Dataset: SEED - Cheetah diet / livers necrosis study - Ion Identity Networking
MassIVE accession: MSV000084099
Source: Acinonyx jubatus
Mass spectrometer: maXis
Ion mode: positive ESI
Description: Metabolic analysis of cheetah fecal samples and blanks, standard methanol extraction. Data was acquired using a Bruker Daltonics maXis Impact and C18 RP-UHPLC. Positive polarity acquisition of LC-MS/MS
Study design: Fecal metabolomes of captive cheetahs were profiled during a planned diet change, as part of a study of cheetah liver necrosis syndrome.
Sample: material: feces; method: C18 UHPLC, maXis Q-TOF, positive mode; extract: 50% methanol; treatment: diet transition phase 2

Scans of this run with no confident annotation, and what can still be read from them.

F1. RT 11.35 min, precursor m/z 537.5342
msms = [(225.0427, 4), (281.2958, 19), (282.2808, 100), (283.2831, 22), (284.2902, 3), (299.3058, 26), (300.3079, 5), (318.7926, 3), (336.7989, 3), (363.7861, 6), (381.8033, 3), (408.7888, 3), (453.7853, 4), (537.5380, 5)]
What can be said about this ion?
Ion formula C34H69N2O2+; adduct and structure open.

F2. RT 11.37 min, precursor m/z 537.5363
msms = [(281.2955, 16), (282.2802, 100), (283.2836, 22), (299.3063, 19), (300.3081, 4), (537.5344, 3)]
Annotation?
Tentatively N-[2-(hexadecanoylamino)ethyl]hexadecanamide, CCCCCCCCCCCCCCCC(=O)NCCNC(=O)CCCCCCCCCCCCCCC or a related isomer (C34H68N2O2, [M+H]+). Estimated probability 0.68.
Candidates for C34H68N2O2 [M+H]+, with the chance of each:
  68% N-[2-(hexadecanoylamino)ethyl]hexadecanamide, CCCCCCCCCCCCCCCC(=O)NCCNC(=O)CCCCCCCCCCCCCCC
  32% not listed
Fragment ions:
  m/z 281.2955 C18H37N2+
  m/z 282.2802 C18H36NO+
  m/z 299.3063 C18H39N2O+
  m/z 537.5344 precursor

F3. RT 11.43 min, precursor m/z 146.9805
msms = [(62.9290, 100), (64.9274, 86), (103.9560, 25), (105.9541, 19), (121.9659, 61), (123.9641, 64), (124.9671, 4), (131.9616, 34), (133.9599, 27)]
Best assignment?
Reads as inorganic or metal-containing ion. Estimated probability 0.80.

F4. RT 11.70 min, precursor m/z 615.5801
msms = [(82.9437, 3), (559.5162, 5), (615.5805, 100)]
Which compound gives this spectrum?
Reads as inorganic or metal-containing ion. This scan alone may not settle the call. Estimated probability 0.78.

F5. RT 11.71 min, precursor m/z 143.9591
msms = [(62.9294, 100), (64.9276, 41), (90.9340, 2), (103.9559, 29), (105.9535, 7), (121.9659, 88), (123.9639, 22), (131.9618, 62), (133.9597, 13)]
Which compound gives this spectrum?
Reads as inorganic or metal-containing ion. Estimated probability 0.80.

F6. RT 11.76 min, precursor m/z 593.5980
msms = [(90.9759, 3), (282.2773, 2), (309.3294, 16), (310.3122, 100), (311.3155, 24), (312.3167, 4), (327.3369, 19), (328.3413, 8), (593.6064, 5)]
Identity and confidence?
Ion formula probably C38H77N2O2+. This spectrum alone may not be enough to confirm it.

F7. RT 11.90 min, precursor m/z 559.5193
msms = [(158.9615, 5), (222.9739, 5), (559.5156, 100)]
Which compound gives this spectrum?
Reads as inorganic or metal-containing ion. This scan alone may not settle the call. Estimated probability 0.78.

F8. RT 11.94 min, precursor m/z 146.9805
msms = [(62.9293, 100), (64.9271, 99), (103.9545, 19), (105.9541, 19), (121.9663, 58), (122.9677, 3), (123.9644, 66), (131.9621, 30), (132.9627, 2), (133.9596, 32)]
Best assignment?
Reads as inorganic or metal-containing ion. Estimated probability 0.80.

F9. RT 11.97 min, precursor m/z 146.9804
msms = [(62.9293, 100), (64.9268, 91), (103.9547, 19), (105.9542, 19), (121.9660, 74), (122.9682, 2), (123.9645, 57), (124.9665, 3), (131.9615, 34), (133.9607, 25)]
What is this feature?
Reads as inorganic or metal-containing ion. Estimated probability 0.80.

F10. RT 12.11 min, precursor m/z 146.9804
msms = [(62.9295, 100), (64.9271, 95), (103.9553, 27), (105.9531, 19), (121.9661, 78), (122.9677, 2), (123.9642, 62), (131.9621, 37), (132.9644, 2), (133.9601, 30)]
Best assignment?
Reads as inorganic or metal-containing ion. Estimated probability 0.80.

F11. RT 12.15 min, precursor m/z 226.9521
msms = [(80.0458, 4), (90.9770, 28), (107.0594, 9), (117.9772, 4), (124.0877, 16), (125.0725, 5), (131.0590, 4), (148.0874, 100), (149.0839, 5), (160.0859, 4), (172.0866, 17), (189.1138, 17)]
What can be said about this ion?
Reads as inorganic or metal-containing ion. This scan alone may not settle the call. Estimated probability 0.77.

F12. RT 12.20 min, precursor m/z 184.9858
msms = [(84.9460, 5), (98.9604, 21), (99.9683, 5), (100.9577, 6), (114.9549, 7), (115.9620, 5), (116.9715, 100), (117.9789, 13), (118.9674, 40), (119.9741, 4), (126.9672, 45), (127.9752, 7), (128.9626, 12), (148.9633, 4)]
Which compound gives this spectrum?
Reads as inorganic or metal-containing ion. Estimated probability 0.80.

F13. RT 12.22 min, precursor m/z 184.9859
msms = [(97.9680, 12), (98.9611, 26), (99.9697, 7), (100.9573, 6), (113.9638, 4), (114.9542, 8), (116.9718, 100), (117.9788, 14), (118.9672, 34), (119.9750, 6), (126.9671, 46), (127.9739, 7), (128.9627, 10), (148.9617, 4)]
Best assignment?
Reads as inorganic or metal-containing ion. Estimated probability 0.80.

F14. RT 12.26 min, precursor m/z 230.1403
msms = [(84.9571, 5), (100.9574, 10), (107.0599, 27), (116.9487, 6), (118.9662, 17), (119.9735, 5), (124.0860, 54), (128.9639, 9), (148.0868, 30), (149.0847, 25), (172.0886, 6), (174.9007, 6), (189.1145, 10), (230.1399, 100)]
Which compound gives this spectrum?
Ion formula probably C12H16N5+. This scan alone may not settle the call.

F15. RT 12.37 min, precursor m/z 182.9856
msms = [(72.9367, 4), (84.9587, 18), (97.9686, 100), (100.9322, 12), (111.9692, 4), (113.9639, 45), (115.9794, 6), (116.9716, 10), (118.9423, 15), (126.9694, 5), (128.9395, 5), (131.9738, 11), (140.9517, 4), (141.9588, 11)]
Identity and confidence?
Reads as inorganic or metal-containing ion. Estimated probability 0.80.
